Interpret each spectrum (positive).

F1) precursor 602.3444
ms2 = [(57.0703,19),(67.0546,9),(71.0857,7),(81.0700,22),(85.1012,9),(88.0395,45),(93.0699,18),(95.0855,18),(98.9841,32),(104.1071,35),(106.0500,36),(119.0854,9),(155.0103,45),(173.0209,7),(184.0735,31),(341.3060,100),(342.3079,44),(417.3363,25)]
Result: Formula candidates: C30H53NO9P+ 0.75. If right, neutral C30H52NO9P, [M+H]+. Under C30H53NO9P+: fragment formulas: 417.3363 C27H45O3+, 341.3060 C21H41O3+, 184.0735 C5H15NO4P+, 173.0209 C3H10O6P+, 155.0103 C3H8O5P+, 119.0854 C9H11+, 106.0500 C3H8NO3+, 104.1071 C5H14NO+, 98.9841 H4O4P+, 95.0855 C7H11+, 93.0699 C7H9+, 88.0395 C3H6NO2+, 85.1012 C6H13+, 81.0700 C6H9+, 71.0857 C5H11+, 67.0546 C5H7+, 57.0703 C4H9+. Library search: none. tR 7.0 min.

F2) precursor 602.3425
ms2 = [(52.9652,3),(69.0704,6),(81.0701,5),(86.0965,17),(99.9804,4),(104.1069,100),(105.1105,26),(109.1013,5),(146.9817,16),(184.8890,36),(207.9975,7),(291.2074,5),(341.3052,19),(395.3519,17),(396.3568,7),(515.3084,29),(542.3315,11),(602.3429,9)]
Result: Best ion formula, uncertain: C28H54NNaO9P+. tR 7.7 min.
Fragment ions: m/z 602.3429 C28H54NNaO9P+ precursor | m/z 395.3519 C25H47O3+ | m/z 341.3052 C21H41O3+ | m/z 207.9975 C3H8NNaO6P+ | m/z 146.9817 C2H5NaO4P+ | m/z 109.1013 C8H13+ | m/z 104.1069 C5H14NO+ | m/z 86.0965 C5H12N+ | m/z 81.0701 C6H9+ | m/z 69.0704 C5H9+

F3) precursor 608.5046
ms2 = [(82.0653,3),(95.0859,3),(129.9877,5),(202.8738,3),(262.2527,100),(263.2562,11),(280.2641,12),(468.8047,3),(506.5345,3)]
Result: Formula candidates: C40H66NO3+ 0.49. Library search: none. tR 9.5 min.

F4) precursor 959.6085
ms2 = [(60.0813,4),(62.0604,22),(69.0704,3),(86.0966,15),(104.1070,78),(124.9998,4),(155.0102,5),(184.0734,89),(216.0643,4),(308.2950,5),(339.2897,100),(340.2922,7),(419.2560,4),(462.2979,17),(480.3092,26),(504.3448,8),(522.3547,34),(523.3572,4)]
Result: A weak lead: LPE 18:1, C23H46NO7P, [2M+H]+. Another ion of the same compound would help confirm this. tR 6.4 min.
Fragment ions: m/z 504.3448 C26H51NO6P+ | m/z 462.2979 C23H45NO6P+ | m/z 339.2897 C21H39O3+ | m/z 308.2950 C20H38NO+ | m/z 184.0734 C5H15NO4P+ | m/z 155.0102 C3H8O5P+ | m/z 124.9998 C2H6O4P+ | m/z 104.1070 C5H14NO+ | m/z 86.0966 C5H12N+ | m/z 62.0604 C2H8NO+

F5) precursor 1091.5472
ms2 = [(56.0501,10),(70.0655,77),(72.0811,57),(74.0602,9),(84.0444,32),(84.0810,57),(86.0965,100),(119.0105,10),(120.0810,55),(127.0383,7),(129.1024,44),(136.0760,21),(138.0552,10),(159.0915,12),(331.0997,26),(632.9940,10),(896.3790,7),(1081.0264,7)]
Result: By mass alone: 159.0915 C10H11N2+, 138.0552 C7H8NO2+, 136.0760 C8H10NO+, 129.1024 C6H13N2O+, 120.0810 C8H10N+, 86.0965 C5H12N+, 84.0810 C5H10N+, 84.0444 C4H6NO+, 74.0602 C3H8NO+, 72.0811 C4H10N+, 70.0655 C4H8N+, 56.0501 C3H6N+. Commonly read as 136.0760 (tyrosine immonium), 120.0810 (phenylalanine immonium), 86.0965 (leucine or isoleucine immonium), though other structures fit. No confident formula. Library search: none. tR 5.3 min.

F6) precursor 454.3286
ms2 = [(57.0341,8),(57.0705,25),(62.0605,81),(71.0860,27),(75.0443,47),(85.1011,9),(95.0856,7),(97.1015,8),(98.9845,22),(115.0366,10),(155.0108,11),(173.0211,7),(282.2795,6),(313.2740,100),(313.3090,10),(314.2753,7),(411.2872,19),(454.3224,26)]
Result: A weak lead: LPE O-17:0, C22H48NO6P, [M+H]+. tR 6.6 min.
Fragment ions: m/z 411.2872 C20H44O6P+ (loss of C2H5N) | m/z 313.3090 C20H41O2+ | m/z 313.2740 C19H37O3+ | m/z 282.2795 C18H36NO+ | m/z 173.0211 C3H10O6P+ | m/z 155.0108 C3H8O5P+ | m/z 98.9845 H4O4P+ | m/z 97.1015 C7H13+ | m/z 95.0856 C7H11+ | m/z 85.1011 C6H13+ | m/z 75.0443 C3H7O2+ | m/z 71.0860 C5H11+ | m/z 62.0605 C2H8NO+ | m/z 57.0705 C4H9+ | m/z 57.0341 C3H5O+

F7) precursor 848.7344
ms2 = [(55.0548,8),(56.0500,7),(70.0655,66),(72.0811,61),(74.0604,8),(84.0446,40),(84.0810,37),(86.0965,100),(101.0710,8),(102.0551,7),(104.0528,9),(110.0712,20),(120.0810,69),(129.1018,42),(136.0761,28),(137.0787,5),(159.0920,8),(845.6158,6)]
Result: By mass alone: 159.0920 C10H11N2+, 136.0761 C8H10NO+, 120.0810 C8H10N+, 110.0712 C5H8N3+, 102.0551 C4H8NO2+, 101.0710 C4H9N2O+, 86.0965 C5H12N+, 84.0810 C5H10N+, 84.0446 C4H6NO+, 74.0604 C3H8NO+, 72.0811 C4H10N+, 70.0655 C4H8N+, 56.0500 C3H6N+, 55.0548 C4H7+. Commonly read as 136.0761 (tyrosine immonium), 120.0810 (phenylalanine immonium), 110.0712 (histidine immonium), though other structures fit. No confident formula. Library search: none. tR 5.2 min.

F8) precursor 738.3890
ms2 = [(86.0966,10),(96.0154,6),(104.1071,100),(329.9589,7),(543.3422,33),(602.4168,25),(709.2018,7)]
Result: By mass alone: 104.1071 C5H14NO+, 86.0966 C5H12N+. Commonly read as 104.1071 (choline), though other structures fit. No confident formula. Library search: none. tR 8.3 min.

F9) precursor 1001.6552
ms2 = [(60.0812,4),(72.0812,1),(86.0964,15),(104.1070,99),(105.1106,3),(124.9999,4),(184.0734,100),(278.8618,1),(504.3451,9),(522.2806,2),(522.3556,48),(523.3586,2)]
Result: By mass alone: 104.1070 C5H14NO+, 86.0964 C5H12N+. Commonly read as 104.1070 (choline), though other structures fit. No confident formula. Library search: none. tR 6.4 min.

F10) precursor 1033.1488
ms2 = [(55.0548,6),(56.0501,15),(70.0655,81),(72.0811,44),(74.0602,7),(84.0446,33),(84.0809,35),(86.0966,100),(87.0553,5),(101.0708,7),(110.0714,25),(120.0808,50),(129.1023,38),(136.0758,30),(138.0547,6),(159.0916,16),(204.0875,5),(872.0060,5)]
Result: By mass alone: 159.0916 C10H11N2+, 136.0758 C8H10NO+, 129.1023 C6H13N2O+, 120.0808 C8H10N+, 110.0714 C5H8N3+, 101.0708 C4H9N2O+, 87.0553 C3H7N2O+, 86.0966 C5H12N+, 84.0809 C5H10N+, 84.0446 C4H6NO+, 74.0602 C3H8NO+, 72.0811 C4H10N+, 70.0655 C4H8N+, 56.0501 C3H6N+, 55.0548 C4H7+. Commonly read as 159.0916 (tryptophan immonium), 136.0758 (tyrosine immonium), 120.0808 (phenylalanine immonium), though other structures fit. No confident formula. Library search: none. tR 5.2 min.

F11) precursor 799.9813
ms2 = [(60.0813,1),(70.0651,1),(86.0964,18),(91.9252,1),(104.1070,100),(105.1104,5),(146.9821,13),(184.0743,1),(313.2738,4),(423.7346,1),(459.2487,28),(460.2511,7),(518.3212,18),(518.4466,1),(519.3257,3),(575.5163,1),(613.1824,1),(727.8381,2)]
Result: By mass alone: 104.1070 C5H14NO+, 86.0964 C5H12N+. Commonly read as 104.1070 (choline), though other structures fit. No confident formula. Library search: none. tR 6.3 min.

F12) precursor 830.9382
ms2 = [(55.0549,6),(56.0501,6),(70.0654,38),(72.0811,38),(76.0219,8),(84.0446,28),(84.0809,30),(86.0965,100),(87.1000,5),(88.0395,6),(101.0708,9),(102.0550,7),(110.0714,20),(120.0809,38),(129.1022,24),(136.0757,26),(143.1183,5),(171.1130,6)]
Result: By mass alone: 171.1130 C8H15N2O2+, 143.1183 C7H15N2O+, 136.0757 C8H10NO+, 129.1022 C6H13N2O+, 120.0809 C8H10N+, 110.0714 C5H8N3+, 102.0550 C4H8NO2+, 101.0708 C4H9N2O+, 88.0395 C3H6NO2+, 86.0965 C5H12N+, 84.0809 C5H10N+, 84.0446 C4H6NO+, 72.0811 C4H10N+, 70.0654 C4H8N+, 56.0501 C3H6N+, 55.0549 C4H7+. Commonly read as 136.0757 (tyrosine immonium), 120.0809 (phenylalanine immonium), 110.0714 (histidine immonium), though other structures fit. No confident formula. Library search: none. tR 5.1 min.

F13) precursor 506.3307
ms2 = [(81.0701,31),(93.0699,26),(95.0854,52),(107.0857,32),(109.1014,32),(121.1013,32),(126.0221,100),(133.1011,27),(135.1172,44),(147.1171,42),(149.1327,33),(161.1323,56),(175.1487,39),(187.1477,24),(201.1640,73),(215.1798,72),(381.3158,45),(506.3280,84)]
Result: Tentatively 3alpha,7alpha-dihydroxy-5beta-cholestan-26-oyl taurine, CC(CCCC(C)C1CCC2C3C(O)CC4CC(O)CCC4(C)C3CCC12C)C(=O)NCCS(=O)(=O)O or a related isomer (C29H51NO6S, [M+H-2H2O]+). Likely class: Steroids and steroid derivatives. tR 5.3 min.
Candidates for C29H51NO6S [M+H-2H2O]+, with the chance of each: 3alpha,7alpha-dihydroxy-5beta-cholestan-26-oyl taurine, CC(CCCC(C)C1CCC2C3C(O)CC4CC(O)CCC4(C)C3CCC12C)C(=O)NCCS(=O)(=O)O (0.39) | not listed (0.61)
Fragment ions: m/z 506.3280 C29H48NO4S+ precursor | m/z 381.3158 C27H41O+ | m/z 215.1798 C16H23+ | m/z 201.1640 C15H21+ | m/z 187.1477 C14H19+ | m/z 175.1487 C13H19+ | m/z 161.1323 C12H17+ | m/z 149.1327 C11H17+ | m/z 147.1171 C11H15+ | m/z 135.1172 C10H15+ | m/z 133.1011 C10H13+ | m/z 126.0221 C2H8NO3S+ | m/z 121.1013 C9H13+ | m/z 109.1014 C8H13+ | m/z 107.0857 C8H11+ | m/z 95.0854 C7H11+ | m/z 93.0699 C7H9+ | m/z 81.0701 C6H9+

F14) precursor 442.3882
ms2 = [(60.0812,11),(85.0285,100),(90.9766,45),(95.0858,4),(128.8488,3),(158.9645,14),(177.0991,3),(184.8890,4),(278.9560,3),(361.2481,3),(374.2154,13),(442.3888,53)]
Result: Best ion formula, uncertain: C26H52NO4+. Likely class: Fatty Acyls. tR 7.7 min.
Fragment ions: m/z 442.3888 C26H52NO4+ precursor | m/z 85.0285 C4H5O2+ | m/z 60.0812 C3H10N+

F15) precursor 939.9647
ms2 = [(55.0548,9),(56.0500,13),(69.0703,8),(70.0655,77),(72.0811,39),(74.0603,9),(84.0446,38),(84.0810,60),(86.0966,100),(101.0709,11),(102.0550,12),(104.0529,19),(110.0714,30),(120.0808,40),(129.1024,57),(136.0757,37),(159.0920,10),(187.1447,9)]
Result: By mass alone: 159.0920 C10H11N2+, 136.0757 C8H10NO+, 129.1024 C6H13N2O+, 120.0808 C8H10N+, 110.0714 C5H8N3+, 102.0550 C4H8NO2+, 101.0709 C4H9N2O+, 86.0966 C5H12N+, 84.0810 C5H10N+, 84.0446 C4H6NO+, 74.0603 C3H8NO+, 72.0811 C4H10N+, 70.0655 C4H8N+, 69.0703 C5H9+, 56.0500 C3H6N+, 55.0548 C4H7+. Commonly read as 136.0757 (tyrosine immonium), 120.0808 (phenylalanine immonium), 110.0714 (histidine immonium), though other structures fit. No confident formula. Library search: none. tR 4.4 min.

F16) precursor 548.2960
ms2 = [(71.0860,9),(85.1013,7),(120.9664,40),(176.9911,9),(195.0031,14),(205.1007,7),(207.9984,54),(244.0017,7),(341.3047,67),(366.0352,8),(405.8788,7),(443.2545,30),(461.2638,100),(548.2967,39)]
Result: A weak lead: LPS 18:0, C24H48NO9P, [M+Na]+. tR 7.7 min.
Fragment ions: m/z 548.2967 C24H48NNaO9P+ precursor | m/z 461.2638 C21H43NaO7P+ (loss of C3H5NO2) | m/z 341.3047 C21H41O3+ | m/z 207.9984 C3H8NNaO6P+ | m/z 205.1007 C16H13+ | m/z 195.0031 C3H9NaO6P+ | m/z 85.1013 C6H13+ | m/z 71.0860 C5H11+

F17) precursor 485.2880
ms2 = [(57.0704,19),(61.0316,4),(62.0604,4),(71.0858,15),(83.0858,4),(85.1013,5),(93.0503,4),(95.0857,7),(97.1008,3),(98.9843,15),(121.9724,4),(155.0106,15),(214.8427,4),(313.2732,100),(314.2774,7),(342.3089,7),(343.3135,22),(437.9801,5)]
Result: Formula candidates: C22H46O9P+ 0.70. If right, neutral C22H45O9P, [M+H]+. Under C22H46O9P+: fragments: 313.2732 C19H37O3+, 155.0106 C3H8O5P+, 98.9843 H4O4P+, 95.0857 C7H11+, 85.1013 C6H13+, 83.0858 C6H11+, 71.0858 C5H11+, 57.0704 C4H9+. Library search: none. tR 7.1 min.

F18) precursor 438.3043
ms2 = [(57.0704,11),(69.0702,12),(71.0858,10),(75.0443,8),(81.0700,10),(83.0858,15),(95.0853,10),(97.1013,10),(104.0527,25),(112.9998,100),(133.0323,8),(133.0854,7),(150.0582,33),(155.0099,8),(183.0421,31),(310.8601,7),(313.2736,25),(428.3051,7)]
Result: Best ion formula, uncertain: C25H44NO3S+. tR 7.8 min.
Fragment ions: m/z 313.2736 C19H37O3+ | m/z 150.0582 C5H12NO2S+ | m/z 133.0323 C5H9O2S+ | m/z 104.0527 C4H10NS+ | m/z 97.1013 C7H13+ | m/z 95.0853 C7H11+ | m/z 83.0858 C6H11+ | m/z 81.0700 C6H9+ | m/z 75.0443 C3H7O2+ | m/z 71.0858 C5H11+ | m/z 69.0702 C5H9+ | m/z 57.0704 C4H9+

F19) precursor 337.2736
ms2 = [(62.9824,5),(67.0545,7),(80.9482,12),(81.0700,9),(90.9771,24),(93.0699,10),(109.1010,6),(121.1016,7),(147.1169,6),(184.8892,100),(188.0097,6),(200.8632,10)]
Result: Best ion formula, uncertain: C21H37O3+. Some main peaks are unassigned, so the spectrum may be mixed. tR 8.7 min.

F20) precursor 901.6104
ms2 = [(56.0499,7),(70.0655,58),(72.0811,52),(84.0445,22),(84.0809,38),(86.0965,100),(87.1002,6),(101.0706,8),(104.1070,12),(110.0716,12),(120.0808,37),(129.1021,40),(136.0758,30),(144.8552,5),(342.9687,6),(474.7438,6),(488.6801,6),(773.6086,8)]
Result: By mass alone: 136.0758 C8H10NO+, 129.1021 C6H13N2O+, 120.0808 C8H10N+, 110.0716 C5H8N3+, 104.1070 C5H14NO+, 101.0706 C4H9N2O+, 86.0965 C5H12N+, 84.0809 C5H10N+, 84.0445 C4H6NO+, 72.0811 C4H10N+, 70.0655 C4H8N+, 56.0499 C3H6N+. Commonly read as 136.0758 (tyrosine immonium), 120.0808 (phenylalanine immonium), 86.0965 (leucine or isoleucine immonium), though other structures fit. No confident formula. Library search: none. tR 5.7 min.

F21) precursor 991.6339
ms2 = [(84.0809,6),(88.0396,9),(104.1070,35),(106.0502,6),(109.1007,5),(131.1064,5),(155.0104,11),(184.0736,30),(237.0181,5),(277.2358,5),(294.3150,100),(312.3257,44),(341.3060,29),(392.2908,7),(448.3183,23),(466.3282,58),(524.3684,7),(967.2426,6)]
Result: By mass alone: 109.1007 C8H13+, 106.0502 C3H8NO3+, 104.1070 C5H14NO+, 88.0396 C3H6NO2+, 84.0809 C5H10N+. Commonly read as 104.1070 (choline), though other structures fit. No confident formula. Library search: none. tR 7.0 min.

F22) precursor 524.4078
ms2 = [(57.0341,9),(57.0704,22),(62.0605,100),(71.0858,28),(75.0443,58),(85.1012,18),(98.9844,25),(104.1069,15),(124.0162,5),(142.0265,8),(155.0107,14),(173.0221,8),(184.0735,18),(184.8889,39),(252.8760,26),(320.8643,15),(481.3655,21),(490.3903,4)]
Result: C27H59NO6P+; most likely C27H58NO6P as [M+H]+. No structure assigned. tR 8.4 min.
Fragment ions: m/z 481.3655 C25H54O6P+ (loss of C2H5N) | m/z 184.0735 C5H15NO4P+ | m/z 155.0107 C3H8O5P+ | m/z 142.0265 C2H9NO4P+ | m/z 124.0162 C2H7NO3P+ | m/z 104.1069 C5H14NO+ | m/z 98.9844 H4O4P+ | m/z 85.1012 C6H13+ | m/z 75.0443 C3H7O2+ | m/z 71.0858 C5H11+ | m/z 62.0605 C2H8NO+ | m/z 57.0704 C4H9+ | m/z 57.0341 C3H5O+

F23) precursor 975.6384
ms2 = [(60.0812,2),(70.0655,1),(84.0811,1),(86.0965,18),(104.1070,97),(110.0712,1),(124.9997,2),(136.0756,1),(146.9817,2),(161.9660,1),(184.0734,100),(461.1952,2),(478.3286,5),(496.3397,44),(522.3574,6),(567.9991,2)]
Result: By mass alone: 104.1070 C5H14NO+, 86.0965 C5H12N+. Commonly read as 104.1070 (choline), though other structures fit. No confident formula. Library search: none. tR 6.4 min.

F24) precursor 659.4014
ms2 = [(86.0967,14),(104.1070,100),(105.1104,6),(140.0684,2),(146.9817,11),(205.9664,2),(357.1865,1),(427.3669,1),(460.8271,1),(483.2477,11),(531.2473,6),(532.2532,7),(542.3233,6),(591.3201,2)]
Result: By mass alone: 104.1070 C5H14NO+, 86.0967 C5H12N+. Commonly read as 104.1070 (choline), though other structures fit. No confident formula. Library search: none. tR 6.0 min.

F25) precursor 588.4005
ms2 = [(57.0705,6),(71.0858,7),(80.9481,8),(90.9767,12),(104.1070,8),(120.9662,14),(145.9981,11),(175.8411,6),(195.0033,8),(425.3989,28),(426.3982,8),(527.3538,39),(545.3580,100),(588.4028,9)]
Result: A weak lead: LPE 24:0, C29H60NO7P, [M+Na]+. tR 8.9 min.
Fragment ions: m/z 588.4028 C29H60NNaO7P+ precursor | m/z 545.3580 C27H55NaO7P+ (loss of C2H5N) | m/z 425.3989 C27H53O3+ | m/z 195.0033 C3H9NaO6P+ | m/z 145.9981 C2H6NNaO3P+ | m/z 104.1070 C5H14NO+ | m/z 71.0858 C5H11+ | m/z 57.0705 C4H9+

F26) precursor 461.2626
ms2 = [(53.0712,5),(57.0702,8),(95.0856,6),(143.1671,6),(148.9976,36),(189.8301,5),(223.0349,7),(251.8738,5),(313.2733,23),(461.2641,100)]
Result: Tentatively CCCCCCCCCCCCCCCC(=O)OCC(O)COP(=O)(O)OCC or a related isomer (C21H43O7P, [M+Na]+). Likely class: Glycerophospholipids. tR 7.2 min.
Candidates for C21H43O7P [M+Na]+, with the chance of each: CCCCCCCCCCCCCCCC(=O)OCC(O)COP(=O)(O)OCC (0.52) | CCCCCCCCCCCCCCCC(=O)OCC(O)COP(=O)(OC)OC (0.24) | not listed (0.24)
Fragment ions: m/z 461.2641 C21H43NaO7P+ precursor | m/z 313.2733 C19H37O3+ | m/z 223.0349 C5H13NaO6P+ | m/z 148.9976 C2H7NaO4P+ | m/z 95.0856 C7H11+ | m/z 57.0702 C4H9+

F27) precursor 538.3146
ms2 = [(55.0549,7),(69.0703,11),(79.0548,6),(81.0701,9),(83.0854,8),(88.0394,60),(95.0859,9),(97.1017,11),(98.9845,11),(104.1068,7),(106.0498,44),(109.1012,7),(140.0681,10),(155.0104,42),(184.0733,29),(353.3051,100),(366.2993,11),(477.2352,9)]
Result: A weak lead: LPS 19:1, C25H48NO9P, [M+H]+. tR 6.6 min.
Fragment ions: m/z 366.2993 C22H40NO3+ | m/z 353.3051 C22H41O3+ | m/z 184.0733 C5H15NO4P+ | m/z 155.0104 C3H8O5P+ | m/z 109.1012 C8H13+ | m/z 106.0498 C3H8NO3+ | m/z 104.1068 C5H14NO+ | m/z 98.9845 H4O4P+ | m/z 97.1017 C7H13+ | m/z 95.0859 C7H11+ | m/z 88.0394 C3H6NO2+ | m/z 83.0854 C6H11+ | m/z 81.0701 C6H9+ | m/z 79.0548 C6H7+ | m/z 69.0703 C5H9+ | m/z 55.0549 C4H7+
